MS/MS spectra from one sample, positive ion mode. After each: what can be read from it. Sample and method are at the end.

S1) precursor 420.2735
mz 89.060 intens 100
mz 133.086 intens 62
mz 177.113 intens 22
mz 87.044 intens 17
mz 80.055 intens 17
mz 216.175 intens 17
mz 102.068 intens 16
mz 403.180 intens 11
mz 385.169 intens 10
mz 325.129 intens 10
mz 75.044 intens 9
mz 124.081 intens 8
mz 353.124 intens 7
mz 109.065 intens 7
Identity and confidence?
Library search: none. Tentative formulas, best first: C24H38NO5+ (score 0.12, explains 64%). Small ions: 133.086 C6H13O3+, 109.065 C7H9O+, 89.060 C4H9O2+, 87.044 C4H7O2+, 75.044 C3H7O2+. Possible markers: 133.086 (polyethylene glycol unit), 89.060 (polyethylene glycol unit). Retention 5.7 min.

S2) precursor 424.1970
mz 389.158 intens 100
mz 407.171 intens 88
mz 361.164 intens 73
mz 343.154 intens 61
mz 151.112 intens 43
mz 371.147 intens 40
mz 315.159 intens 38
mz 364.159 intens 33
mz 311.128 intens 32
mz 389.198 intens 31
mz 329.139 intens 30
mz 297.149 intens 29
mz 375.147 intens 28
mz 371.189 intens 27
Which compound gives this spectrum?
Ion C21H30NO8+, likely [M+NH4]+ of C21H26O8; structure open. Confidence 0.94. Retention 5.9 min.
Peak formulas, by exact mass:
  407.171 C21H27O8+ loss of NH3
  361.164 C20H25O6+ loss of CH5NO2
  343.154 C20H23O5+ loss of CH7NO3
  329.139 C19H21O5+ loss of C2H9NO3
  315.159 C19H23O4+
  311.128 C19H19O4+
  297.149 C19H21O3+
  151.112 C10H15O+

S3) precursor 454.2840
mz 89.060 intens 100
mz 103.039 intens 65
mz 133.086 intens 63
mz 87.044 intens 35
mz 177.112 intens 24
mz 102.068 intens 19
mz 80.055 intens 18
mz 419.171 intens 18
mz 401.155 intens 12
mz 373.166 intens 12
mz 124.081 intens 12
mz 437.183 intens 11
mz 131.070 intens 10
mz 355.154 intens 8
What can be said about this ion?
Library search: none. Tentative formulas, best first: C21H44NO7S+ (score 0.12, explains 55%). Small ions: 133.086 C6H13O3+, 131.070 C6H11O3+, 103.039 C4H7O3+, 89.060 C4H9O2+, 87.044 C4H7O2+. Possible markers: 133.086 (polyethylene glycol unit), 89.060 (polyethylene glycol unit). Retention 5.9 min.

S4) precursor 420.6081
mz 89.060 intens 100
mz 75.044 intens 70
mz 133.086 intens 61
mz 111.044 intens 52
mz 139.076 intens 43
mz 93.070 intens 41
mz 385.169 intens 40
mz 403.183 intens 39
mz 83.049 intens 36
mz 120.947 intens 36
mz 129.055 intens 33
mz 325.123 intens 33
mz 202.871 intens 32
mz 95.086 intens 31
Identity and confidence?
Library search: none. Formula: undetermined. Small ions: 139.076 C8H11O2+, 133.086 C6H13O3+, 129.055 C6H9O3+, 111.044 C6H7O2+, 95.086 C7H11+, 93.070 C7H9+, 89.060 C4H9O2+, 83.049 C5H7O+, 75.044 C3H7O2+. Possible markers: 133.086 (polyethylene glycol unit), 89.060 (polyethylene glycol unit). Retention 5.7 min.

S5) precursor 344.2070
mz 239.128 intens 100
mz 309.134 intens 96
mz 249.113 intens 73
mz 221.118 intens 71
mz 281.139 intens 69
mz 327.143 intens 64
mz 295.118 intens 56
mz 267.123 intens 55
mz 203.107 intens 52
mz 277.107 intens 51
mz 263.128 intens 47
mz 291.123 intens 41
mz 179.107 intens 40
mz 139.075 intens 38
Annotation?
Ion C17H30NO6+, likely [M+NH4]+ of C17H26O6; structure open. Confidence 0.81. Retention 5.9 min.
Peak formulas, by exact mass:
  281.139 C15H21O5+ loss of C2H9NO
  267.123 C14H19O5+ loss of C3H11NO
  263.128 C15H19O4+ loss of C2H11NO2
  249.113 C14H17O4+ loss of C3H13NO2
  239.128 C13H19O4+
  179.107 C11H15O2+
  139.075 C8H11O2+

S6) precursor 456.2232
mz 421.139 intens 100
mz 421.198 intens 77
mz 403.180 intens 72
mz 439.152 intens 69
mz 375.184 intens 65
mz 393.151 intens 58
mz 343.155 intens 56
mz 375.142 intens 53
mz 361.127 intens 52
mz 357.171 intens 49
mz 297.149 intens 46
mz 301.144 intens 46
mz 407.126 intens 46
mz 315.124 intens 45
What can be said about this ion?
Best ion formula, uncertain: C22H34NO9+. Retention 5.7 min.

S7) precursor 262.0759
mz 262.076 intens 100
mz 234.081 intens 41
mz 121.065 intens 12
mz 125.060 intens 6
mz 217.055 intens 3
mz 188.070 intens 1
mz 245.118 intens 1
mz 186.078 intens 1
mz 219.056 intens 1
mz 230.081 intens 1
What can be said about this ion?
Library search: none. Formula: undetermined. Mass differences fit CO to 234.081. Small ions: 125.060 C7H9O2+, 121.065 C8H9O+. Retention 6.0 min.

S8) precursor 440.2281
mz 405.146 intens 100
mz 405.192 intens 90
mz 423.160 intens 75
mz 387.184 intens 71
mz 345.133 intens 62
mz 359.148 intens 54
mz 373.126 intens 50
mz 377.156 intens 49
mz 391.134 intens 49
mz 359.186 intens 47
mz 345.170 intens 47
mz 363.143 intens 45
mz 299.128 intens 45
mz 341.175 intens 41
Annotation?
Ion C22H34NO8+, likely [M+NH4]+ of C22H30O8; structure open. Retention 6.2 min.

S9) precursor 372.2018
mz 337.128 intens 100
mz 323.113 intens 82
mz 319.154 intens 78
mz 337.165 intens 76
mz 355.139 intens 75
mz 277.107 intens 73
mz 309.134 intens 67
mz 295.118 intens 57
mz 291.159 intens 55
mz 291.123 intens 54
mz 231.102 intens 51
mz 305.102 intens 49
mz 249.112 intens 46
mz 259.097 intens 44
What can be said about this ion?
Ion C18H30NO7+, likely [M+NH4]+ of C18H26O7; structure open. Confidence 0.94. Retention 5.8 min.
Peak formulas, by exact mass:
  337.165 C18H25O6+ loss of H2O + NH3
  319.154 C18H23O5+ loss of 2 H2O + NH3
  309.134 C16H21O6+ loss of C2H9NO
  295.118 C15H19O6+ loss of C3H11NO
  291.159 C17H23O4+ loss of CH7NO3
  291.123 C16H19O5+ loss of C2H11NO2
  277.107 C15H17O5+ loss of C3H13NO2
  259.097 C15H15O4+

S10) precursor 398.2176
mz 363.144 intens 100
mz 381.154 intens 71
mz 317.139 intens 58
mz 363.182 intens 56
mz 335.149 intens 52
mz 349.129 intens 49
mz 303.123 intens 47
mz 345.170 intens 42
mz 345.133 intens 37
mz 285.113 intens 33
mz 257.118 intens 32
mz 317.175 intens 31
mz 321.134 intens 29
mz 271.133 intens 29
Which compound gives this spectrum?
Ion C20H32NO7+, likely [M+NH4]+ of C20H28O7; structure open. Confidence 0.97. Retention 6.0 min.
Peak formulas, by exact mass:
  363.182 C20H27O6+ loss of H2O + NH3
  345.170 C20H25O5+ loss of 2 H2O + NH3
  335.149 C18H23O6+ loss of C2H9NO
  321.134 C17H21O6+ loss of C3H11NO
  317.175 C19H25O4+ loss of CH7NO3
  317.139 C18H21O5+ loss of C2H11NO2
  303.123 C17H19O5+ loss of C3H13NO2
  285.113 C17H17O4+
  271.133 C17H19O3+

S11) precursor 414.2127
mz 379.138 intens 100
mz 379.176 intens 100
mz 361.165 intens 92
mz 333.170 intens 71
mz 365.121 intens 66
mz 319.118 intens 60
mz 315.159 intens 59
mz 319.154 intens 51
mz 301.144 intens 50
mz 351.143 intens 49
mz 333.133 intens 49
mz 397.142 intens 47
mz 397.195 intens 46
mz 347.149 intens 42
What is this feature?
Ion C20H32NO8+, likely [M+NH4]+ of C20H28O8; structure open. Confidence 0.98. Retention 5.9 min.
Peak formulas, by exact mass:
  379.176 C20H27O7+ loss of H2O + NH3
  361.165 C20H25O6+ loss of 2 H2O + NH3
  347.149 C19H23O6+ loss of CH9NO2
  333.170 C19H25O5+ loss of CH7NO3
  333.133 C18H21O6+ loss of C2H11NO2
  319.154 C18H23O5+ loss of C2H9NO3
  319.118 C17H19O6+ loss of C3H13NO2
  315.159 C19H23O4+ loss of CH9NO4
  301.144 C18H21O4+

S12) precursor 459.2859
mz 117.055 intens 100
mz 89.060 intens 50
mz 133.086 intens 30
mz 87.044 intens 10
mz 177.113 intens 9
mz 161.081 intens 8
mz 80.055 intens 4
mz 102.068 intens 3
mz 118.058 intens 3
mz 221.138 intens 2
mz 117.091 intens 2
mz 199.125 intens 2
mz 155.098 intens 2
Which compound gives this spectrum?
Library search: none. Tentative formulas, best first: C24H44O6P+ (score 0.20, explains 83%). Small ions: 161.081 C7H13O4+, 133.086 C6H13O3+, 117.055 C5H9O3+, 89.060 C4H9O2+, 87.044 C4H7O2+. Possible markers: 133.086 (polyethylene glycol unit), 89.060 (polyethylene glycol unit). Retention 5.7 min.

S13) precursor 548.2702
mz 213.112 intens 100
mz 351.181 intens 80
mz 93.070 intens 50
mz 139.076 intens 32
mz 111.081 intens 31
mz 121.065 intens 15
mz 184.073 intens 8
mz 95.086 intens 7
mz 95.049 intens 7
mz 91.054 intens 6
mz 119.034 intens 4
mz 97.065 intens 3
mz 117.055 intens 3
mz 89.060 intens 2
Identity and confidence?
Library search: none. Tentative formulas, best first: C25H42NO12+ (score 0.89, explains 100%). The first would be C25H38O12 as [M+NH4]+. If C25H42NO12+: peaks explained: 351.181 C19H27O6+, 213.112 C11H17O4+, 139.076 C8H11O2+, 121.065 C8H9O+, 111.081 C7H11O+, 95.086 C7H11+, 95.049 C6H7O+, 93.070 C7H9+, 91.054 C7H7+. Retention 6.0 min.

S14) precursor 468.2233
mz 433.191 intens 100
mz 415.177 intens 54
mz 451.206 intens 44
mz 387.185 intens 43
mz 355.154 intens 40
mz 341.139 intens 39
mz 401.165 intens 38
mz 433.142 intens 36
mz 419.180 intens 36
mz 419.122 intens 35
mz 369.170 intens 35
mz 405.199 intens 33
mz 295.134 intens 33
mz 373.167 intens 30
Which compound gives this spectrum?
Composition C23H34NO9+; not identified further. Confidence 1.00. Retention 6.2 min.
Peak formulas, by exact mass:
  415.177 C23H27O7+ loss of 2 H2O + NH3
  405.199 C18H31NO9+•
  369.170 C22H25O5+ loss of CH9NO4
  355.154 C21H23O5+
  341.139 C20H21O5+

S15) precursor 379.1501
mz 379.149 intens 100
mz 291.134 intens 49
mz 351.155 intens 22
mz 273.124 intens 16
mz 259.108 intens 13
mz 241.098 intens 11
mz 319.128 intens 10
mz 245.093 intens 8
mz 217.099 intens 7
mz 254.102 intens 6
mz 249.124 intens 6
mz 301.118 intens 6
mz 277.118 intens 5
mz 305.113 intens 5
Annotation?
Best ion formula, uncertain: C18H23N2O7+. Confidence 0.89. Retention 5.8 min.
Peak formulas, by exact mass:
  379.149 C18H23N2O7+ (precursor)
  351.155 C17H23N2O6+ loss of CO
  305.113 C15H17N2O5+ loss of C3H6O2
  301.118 C16H17N2O4+ loss of C2H6O3
  291.134 C15H19N2O4+ loss of C3H4O3
  277.118 C14H17N2O4+
  273.124 C15H17N2O3+
  259.108 C14H15N2O3+
  254.102 C12H16NO5+
  249.124 C13H17N2O3+
  245.093 C13H13N2O3+
  241.098 C14H13N2O2+

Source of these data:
Source given for the study: Ocean Environmental Samples
Mass spectrometer: Q Exactive
Method: Q Exactive
Dataset: 220420 EcoHABMBARI0421 EnvMetabOrbi
